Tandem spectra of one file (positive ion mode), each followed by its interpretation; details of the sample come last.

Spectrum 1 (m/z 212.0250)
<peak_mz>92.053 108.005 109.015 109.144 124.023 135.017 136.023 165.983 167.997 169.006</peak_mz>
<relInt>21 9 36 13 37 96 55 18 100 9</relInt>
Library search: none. No confident formula. Mass differences fit C2H6O to 165.983. tR 1.8 min.

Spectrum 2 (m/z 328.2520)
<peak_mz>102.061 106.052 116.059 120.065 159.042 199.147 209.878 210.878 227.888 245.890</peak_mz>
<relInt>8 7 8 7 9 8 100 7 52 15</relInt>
Best ion formula, uncertain: C18H34NO4+. This scan alone may not settle the call. Much of the strong signal is not assigned to this ion. tR 1.9 min.

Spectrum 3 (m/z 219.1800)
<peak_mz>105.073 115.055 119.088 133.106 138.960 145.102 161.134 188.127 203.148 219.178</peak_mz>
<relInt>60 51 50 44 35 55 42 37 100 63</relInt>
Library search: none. No confident formula. tR 2.2 min.

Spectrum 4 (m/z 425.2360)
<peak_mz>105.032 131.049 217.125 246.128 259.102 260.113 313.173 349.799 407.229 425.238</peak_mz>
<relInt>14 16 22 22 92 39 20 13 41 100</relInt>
Best ion formula, uncertain: C26H33O5+. This scan alone may not settle the call. Much of the strong signal is not assigned to this ion. tR 2.3 min.

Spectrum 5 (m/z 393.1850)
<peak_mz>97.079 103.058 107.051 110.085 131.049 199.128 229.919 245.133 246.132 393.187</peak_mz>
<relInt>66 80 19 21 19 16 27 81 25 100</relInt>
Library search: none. No confident formula. tR 1.8 min.

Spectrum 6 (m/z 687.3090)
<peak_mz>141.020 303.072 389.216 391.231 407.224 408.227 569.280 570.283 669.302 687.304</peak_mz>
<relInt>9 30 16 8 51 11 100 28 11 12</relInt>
Tentatively CC1CCCC=CC=CC(O)CC(O)CC=CC=CC(OC2OC(COC(=O)CCC(=O)O)C(O)C(O)C2O)CC=CC=CC(=O)O1 or a related isomer (C34H48O13, [M+Na]+). Confidence 0.52. tR 1.4 min.
Peak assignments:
  m/z 141.020 C6H5O4+
  m/z 303.072 C12H15O9+
  m/z 389.216 C17H34NaO8+
  m/z 407.224 C26H31O4+
  m/z 569.280 C32H41O9+
  m/z 687.304 C34H48NaO13+ precursor
Chance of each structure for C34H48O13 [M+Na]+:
  CC1CCCC=CC=CC(O)CC(O)CC=CC=CC(OC2OC(COC(=O)CCC(=O)O)C(O)C(O)C2O)CC=CC=CC(=O)O1, p=0.26
  Macrolactin W, CC1CCCC=CC=CC(O)CC(O)CC=CC=CC(OC(=O)CCC(=O)OC2OC(CO)C(O)C(O)C2O)CC=CC=CC(=O)O1, p=0.04
  not listed, p=0.70

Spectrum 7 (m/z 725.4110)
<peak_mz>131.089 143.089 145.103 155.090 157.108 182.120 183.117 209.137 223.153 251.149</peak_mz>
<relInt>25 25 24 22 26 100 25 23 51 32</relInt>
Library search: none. No confident formula. tR 1.4 min.

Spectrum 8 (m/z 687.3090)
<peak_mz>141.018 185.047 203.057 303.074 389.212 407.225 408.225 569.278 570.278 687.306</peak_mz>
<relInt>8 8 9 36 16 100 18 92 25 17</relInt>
Tentatively CC1CCCC=CC=CC(O)CC(O)CC=CC=CC(OC2OC(COC(=O)CCC(=O)O)C(O)C(O)C2O)CC=CC=CC(=O)O1 or a related isomer (C34H48O13, [M+Na]+). Confidence 0.52. tR 1.4 min.
Peak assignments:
  m/z 203.057 C8H11O6+
  m/z 303.074 C12H15O9+
  m/z 389.212 C24H30NaO3+
  m/z 407.225 C26H31O4+
  m/z 687.306 C34H48NaO13+ precursor
Chance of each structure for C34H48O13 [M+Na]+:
  CC1CCCC=CC=CC(O)CC(O)CC=CC=CC(OC2OC(COC(=O)CCC(=O)O)C(O)C(O)C2O)CC=CC=CC(=O)O1, p=0.26
  Macrolactin W, CC1CCCC=CC=CC(O)CC(O)CC=CC=CC(OC(=O)CCC(=O)OC2OC(CO)C(O)C(O)C2O)CC=CC=CC(=O)O1, p=0.04
  not listed, p=0.70

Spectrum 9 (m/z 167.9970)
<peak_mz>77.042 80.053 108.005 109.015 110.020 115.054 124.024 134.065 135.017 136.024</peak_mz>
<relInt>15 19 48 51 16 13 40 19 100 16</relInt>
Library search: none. No confident formula. tR 1.7 min.

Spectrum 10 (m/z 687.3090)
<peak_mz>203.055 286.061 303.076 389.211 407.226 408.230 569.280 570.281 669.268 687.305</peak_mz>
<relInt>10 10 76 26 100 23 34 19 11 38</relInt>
Tentatively CC1CCCC=CC=CC(O)CC(O)CC=CC=CC(OC2OC(COC(=O)CCC(=O)O)C(O)C(O)C2O)CC=CC=CC(=O)O1 or a related isomer (C34H48O13, [M+Na]+). Confidence 0.52. tR 1.5 min.
Peak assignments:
  m/z 389.211 C24H30NaO3+
  m/z 407.226 C26H31O4+
  m/z 569.280 C32H41O9+
  m/z 687.305 C34H48NaO13+ precursor
Chance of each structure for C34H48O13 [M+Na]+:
  CC1CCCC=CC=CC(O)CC(O)CC=CC=CC(OC2OC(COC(=O)CCC(=O)O)C(O)C(O)C2O)CC=CC=CC(=O)O1, p=0.26
  Macrolactin W, CC1CCCC=CC=CC(O)CC(O)CC=CC=CC(OC(=O)CCC(=O)OC2OC(CO)C(O)C(O)C2O)CC=CC=CC(=O)O1, p=0.04
  not listed, p=0.70

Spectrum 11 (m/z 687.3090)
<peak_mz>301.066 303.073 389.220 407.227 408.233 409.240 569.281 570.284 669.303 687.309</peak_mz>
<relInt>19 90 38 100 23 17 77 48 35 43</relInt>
Tentatively CC1CCCC=CC=CC(O)CC(O)CC=CC=CC(OC2OC(COC(=O)CCC(=O)O)C(O)C(O)C2O)CC=CC=CC(=O)O1 or a related isomer (C34H48O13, [M+Na]+). Confidence 0.52. tR 1.4 min.
Peak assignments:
  m/z 303.073 C12H15O9+
  m/z 389.220 C19H33O8+
  m/z 407.227 C17H36NaO9+
  m/z 409.240 C26H33O4+
  m/z 569.281 C32H41O9+
  m/z 687.309 C34H48NaO13+ precursor
Chance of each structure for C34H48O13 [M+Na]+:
  CC1CCCC=CC=CC(O)CC(O)CC=CC=CC(OC2OC(COC(=O)CCC(=O)O)C(O)C(O)C2O)CC=CC=CC(=O)O1, p=0.26
  Macrolactin W, CC1CCCC=CC=CC(O)CC(O)CC=CC=CC(OC(=O)CCC(=O)OC2OC(CO)C(O)C(O)C2O)CC=CC=CC(=O)O1, p=0.04
  not listed, p=0.70

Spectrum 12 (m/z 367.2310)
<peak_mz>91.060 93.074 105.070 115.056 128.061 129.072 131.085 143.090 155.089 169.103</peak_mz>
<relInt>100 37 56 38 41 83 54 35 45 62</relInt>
Best ion formula, uncertain: C24H31O3+. This scan alone may not settle the call. Much of the strong signal is not assigned to this ion. tR 2.3 min.

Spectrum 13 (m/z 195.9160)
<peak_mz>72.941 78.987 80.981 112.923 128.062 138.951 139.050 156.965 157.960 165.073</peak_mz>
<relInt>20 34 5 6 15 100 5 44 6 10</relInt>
Reads as inorganic or metal-containing ion. Confidence 0.80. tR 2.1 min.

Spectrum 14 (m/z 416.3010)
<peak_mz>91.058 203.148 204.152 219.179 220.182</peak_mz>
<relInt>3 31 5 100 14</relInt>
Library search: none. Tentative formulas, best first: C26H42NOS+ 0.20. tR 2.2 min.

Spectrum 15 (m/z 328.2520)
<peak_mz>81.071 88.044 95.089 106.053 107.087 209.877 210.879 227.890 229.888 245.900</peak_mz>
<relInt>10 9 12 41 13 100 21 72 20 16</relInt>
Best ion formula, uncertain: C18H34NO4+. Much of the strong signal is not assigned to this ion. tR 1.8 min.

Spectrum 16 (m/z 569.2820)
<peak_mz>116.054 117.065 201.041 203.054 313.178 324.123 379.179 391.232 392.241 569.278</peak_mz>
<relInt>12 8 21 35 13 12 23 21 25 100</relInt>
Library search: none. No confident formula. tR 2.1 min.

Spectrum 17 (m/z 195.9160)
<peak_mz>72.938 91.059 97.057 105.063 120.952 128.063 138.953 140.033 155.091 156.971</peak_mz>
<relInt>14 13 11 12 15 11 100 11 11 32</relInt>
Reads as inorganic or metal-containing ion. This scan alone may not settle the call. Confidence 0.78. tR 1.9 min.

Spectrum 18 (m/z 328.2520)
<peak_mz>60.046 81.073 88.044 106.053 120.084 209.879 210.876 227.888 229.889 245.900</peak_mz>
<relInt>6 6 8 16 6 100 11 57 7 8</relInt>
Best ion formula, uncertain: C18H34NO4+. Much of the strong signal is not assigned to this ion. tR 1.9 min.

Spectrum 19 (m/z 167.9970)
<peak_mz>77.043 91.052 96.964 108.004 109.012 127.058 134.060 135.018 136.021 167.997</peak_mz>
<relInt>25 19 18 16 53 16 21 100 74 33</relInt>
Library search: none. No confident formula. tR 1.8 min.

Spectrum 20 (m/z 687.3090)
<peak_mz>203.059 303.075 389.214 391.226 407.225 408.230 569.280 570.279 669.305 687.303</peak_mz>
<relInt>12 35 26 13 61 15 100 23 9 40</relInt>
Tentatively CC1CCCC=CC=CC(O)CC(O)CC=CC=CC(OC2OC(COC(=O)CCC(=O)O)C(O)C(O)C2O)CC=CC=CC(=O)O1 or a related isomer (C34H48O13, [M+Na]+). Confidence 0.52. tR 1.4 min.
Peak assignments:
  m/z 389.214 C26H29O3+
  m/z 391.226 C24H32NaO3+
  m/z 407.225 C26H31O4+
  m/z 569.280 C32H41O9+
  m/z 687.303 C34H48NaO13+ precursor
Chance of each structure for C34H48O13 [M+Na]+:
  CC1CCCC=CC=CC(O)CC(O)CC=CC=CC(OC2OC(COC(=O)CCC(=O)O)C(O)C(O)C2O)CC=CC=CC(=O)O1, p=0.26
  Macrolactin W, CC1CCCC=CC=CC(O)CC(O)CC=CC=CC(OC(=O)CCC(=O)OC2OC(CO)C(O)C(O)C2O)CC=CC=CC(=O)O1, p=0.04
  not listed, p=0.70

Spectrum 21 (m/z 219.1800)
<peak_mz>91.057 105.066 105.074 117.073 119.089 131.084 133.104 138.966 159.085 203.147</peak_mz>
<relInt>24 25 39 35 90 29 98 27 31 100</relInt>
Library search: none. No confident formula. Low-mass fragments fit 105.066 C3H9N2O2+. tR 2.2 min.

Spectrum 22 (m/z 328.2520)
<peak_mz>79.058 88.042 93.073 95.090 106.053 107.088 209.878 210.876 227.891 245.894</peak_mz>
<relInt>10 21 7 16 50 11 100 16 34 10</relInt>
Best ion formula, uncertain: C18H34NO4+. Much of the strong signal is not assigned to this ion. tR 2.1 min.

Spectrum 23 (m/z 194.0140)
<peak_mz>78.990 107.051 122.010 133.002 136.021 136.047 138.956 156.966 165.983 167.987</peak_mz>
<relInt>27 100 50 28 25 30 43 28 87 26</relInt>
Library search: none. No confident formula. Mass differences fit C2H4 to 165.983. tR 1.8 min.

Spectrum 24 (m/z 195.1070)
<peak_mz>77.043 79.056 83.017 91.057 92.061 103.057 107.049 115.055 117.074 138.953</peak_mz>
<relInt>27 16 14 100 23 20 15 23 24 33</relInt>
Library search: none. No confident formula. tR 2.2 min.

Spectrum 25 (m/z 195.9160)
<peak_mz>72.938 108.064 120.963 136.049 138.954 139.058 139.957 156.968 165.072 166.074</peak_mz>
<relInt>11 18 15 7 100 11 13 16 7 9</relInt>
Reads as inorganic or metal-containing ion. This scan alone may not settle the call. Confidence 0.78. tR 1.9 min.

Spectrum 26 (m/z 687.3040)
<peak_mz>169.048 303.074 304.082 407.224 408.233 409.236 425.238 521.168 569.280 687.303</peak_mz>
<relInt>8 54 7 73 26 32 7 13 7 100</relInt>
Tentatively CC1CCCC=CC=CC(O)CC(O)CC=CC=CC(OC2OC(COC(=O)CCC(=O)O)C(O)C(O)C2O)CC=CC=CC(=O)O1 or a related isomer (C34H48O13, [M+Na]+). This scan alone may not settle the call. Confidence 0.50. tR 1.6 min.
Peak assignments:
  m/z 169.048 C6H10NaO4+
  m/z 303.074 C12H15O9+
  m/z 408.233 C26H32O4+•
  m/z 409.236 C24H34NaO4+
  m/z 569.280 C32H41O9+
  m/z 687.303 C34H48NaO13+ precursor
Chance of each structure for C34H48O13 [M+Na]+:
  Macrolactin W, CC1CCCC=CC=CC(O)CC(O)CC=CC=CC(OC(=O)CCC(=O)OC2OC(CO)C(O)C(O)C2O)CC=CC=CC(=O)O1, p=0.07
  CC1CCCC=CC=CC(O)CC(O)CC=CC=CC(OC2OC(COC(=O)CCC(=O)O)C(O)C(O)C2O)CC=CC=CC(=O)O1, p=0.07
  not listed, p=0.86

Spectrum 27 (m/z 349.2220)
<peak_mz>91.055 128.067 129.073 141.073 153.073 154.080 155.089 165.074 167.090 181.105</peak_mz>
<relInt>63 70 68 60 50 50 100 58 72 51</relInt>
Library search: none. Tentative formulas, best first: C21H33O2S+ 0.24. Low-mass fragments fit 91.055 C7H7+. tR 1.4 min.

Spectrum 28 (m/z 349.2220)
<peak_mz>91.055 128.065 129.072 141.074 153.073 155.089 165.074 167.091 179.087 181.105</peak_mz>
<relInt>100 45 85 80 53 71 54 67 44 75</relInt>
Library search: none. No confident formula. Low-mass fragments fit 91.055 C7H7+. tR 1.4 min.

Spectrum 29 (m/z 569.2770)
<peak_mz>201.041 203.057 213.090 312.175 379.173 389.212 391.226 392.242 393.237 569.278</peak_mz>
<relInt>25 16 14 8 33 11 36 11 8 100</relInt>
Best ion formula, uncertain: C30H42NaO9+. Confidence 0.79. tR 2.0 min.
Peak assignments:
  m/z 201.041 C8H9O6+
  m/z 203.057 C8H11O6+
  m/z 213.090 C12H14NaO2+
  m/z 312.175 C20H24O3+•
  m/z 389.212 C24H30NaO3+
  m/z 391.226 C24H32NaO3+
  m/z 569.278 C30H42NaO9+ precursor

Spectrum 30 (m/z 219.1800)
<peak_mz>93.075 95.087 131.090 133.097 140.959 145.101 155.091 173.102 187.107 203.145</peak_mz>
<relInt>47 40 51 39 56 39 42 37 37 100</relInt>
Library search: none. No confident formula. tR 2.2 min.

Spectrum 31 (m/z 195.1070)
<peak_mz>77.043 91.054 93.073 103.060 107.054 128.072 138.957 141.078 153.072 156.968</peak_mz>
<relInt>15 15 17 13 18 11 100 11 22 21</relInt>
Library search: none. No confident formula. Low-mass fragments fit 153.072 C12H9+. tR 2.2 min.

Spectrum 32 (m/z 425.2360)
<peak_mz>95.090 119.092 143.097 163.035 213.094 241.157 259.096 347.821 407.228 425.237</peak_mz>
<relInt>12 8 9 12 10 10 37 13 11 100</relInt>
Best ion formula, uncertain: C26H33O5+. This scan alone may not settle the call. tR 2.3 min.

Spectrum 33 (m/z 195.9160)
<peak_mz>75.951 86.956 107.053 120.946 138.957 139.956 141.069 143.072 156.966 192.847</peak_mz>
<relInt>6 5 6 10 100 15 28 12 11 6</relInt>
Reads as inorganic or metal-containing ion. Confidence 0.80. tR 1.9 min.

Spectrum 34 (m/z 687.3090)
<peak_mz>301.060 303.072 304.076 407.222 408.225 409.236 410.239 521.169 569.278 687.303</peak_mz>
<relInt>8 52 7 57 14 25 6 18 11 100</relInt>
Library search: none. Tentative formulas, best first: C37H43N4O9+ 0.10. tR 1.7 min.

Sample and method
Organism or sample type: Bacillus velezensis and Gaeumannomyces graminis
Mass spectrometer: Xevo G2 Q-Tof
Preparation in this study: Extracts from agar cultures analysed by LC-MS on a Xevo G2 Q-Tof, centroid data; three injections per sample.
Study design: Bacillus velezensis was grown alone and in co-culture with the pathogens Burkholderia glumae, Gaeumannomyces graminis and Rhizoctonia solani on LB or PDA. Extracts from monocultures, co-culture zones and interaction zones were compared with medium blanks to study metabolites produced during antagonism.
Treatment: co-culture with G. graminis
Setting: co-culture zone, B. velezensis side
Study: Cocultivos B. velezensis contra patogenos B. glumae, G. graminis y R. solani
